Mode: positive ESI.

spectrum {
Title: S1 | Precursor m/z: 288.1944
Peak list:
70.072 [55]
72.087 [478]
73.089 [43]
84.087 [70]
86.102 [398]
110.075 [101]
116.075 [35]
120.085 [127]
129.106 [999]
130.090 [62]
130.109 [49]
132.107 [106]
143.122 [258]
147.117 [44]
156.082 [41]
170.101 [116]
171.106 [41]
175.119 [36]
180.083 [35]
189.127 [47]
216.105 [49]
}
Likely formula C13H25N3O4 ([M+H]+, ion C13H26N3O4+). Some main peaks are unassigned, so the spectrum may be mixed. Retention time: 3.0 min.

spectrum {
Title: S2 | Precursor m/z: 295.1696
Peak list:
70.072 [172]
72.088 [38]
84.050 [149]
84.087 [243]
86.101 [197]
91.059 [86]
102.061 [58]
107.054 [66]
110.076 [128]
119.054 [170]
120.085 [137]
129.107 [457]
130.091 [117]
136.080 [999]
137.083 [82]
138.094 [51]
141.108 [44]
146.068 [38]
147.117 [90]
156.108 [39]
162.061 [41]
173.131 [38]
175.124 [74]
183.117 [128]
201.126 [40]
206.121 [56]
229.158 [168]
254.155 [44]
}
Tentative composition C15H23N2O4+. This scan alone may not settle the call. Some main peaks are unassigned, so the spectrum may be mixed. Retention time: 2.9 min.

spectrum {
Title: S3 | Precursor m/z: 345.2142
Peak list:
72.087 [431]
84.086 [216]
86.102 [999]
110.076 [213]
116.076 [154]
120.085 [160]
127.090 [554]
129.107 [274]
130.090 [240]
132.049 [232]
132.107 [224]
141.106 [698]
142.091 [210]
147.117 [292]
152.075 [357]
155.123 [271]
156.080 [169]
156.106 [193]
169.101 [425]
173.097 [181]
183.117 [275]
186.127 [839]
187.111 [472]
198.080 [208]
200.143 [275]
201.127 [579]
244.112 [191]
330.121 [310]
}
Ion formula C15H29N4O5+; adduct and structure open. This scan alone may not settle the call. Some main peaks are unassigned, so the spectrum may be mixed. Retention time: 2.9 min.

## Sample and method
Organism: Mus musculus
Mass spectrometer: impact
Preparation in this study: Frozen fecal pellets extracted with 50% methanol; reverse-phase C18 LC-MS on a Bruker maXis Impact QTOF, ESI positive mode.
Time: day 64 post-infection
Material: feces
Treatment: uninfected control
Infection phase: post
Latitude and longitude as deposited: 32.84 N, 117.26 W
Health: healthy
Extract: 50% methanol
Method: LC-MS C18 positive ESI, maXis Impact
Keywords: Chagas, fecal, Trypanosoma cruzi
